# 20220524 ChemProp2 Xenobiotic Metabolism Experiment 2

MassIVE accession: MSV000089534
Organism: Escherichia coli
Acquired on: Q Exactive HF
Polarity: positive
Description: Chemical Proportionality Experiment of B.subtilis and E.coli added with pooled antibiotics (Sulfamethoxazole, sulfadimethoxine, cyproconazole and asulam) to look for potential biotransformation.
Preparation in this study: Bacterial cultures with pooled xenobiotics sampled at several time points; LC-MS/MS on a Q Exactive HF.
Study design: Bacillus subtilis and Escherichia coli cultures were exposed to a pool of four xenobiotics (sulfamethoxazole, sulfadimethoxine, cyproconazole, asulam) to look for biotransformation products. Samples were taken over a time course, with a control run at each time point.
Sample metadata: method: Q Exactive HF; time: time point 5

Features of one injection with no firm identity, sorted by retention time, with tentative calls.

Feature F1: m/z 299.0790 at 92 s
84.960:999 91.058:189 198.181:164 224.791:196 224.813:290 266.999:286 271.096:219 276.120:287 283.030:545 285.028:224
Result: Ion formula C14H16KN2O3+; adduct and structure open. This ion alone may not settle the call.

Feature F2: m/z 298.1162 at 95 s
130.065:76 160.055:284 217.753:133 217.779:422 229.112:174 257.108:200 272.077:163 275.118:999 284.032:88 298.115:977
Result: Ion formula C14H17N3NaO3+; adduct and structure open. This ion alone may not settle the call. Much of the strong signal is not assigned to this ion.

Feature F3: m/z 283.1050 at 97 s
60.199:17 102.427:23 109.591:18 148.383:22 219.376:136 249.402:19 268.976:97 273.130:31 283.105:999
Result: Ion formula C14H16N2NaO3+; adduct and structure open. This ion alone may not settle the call.
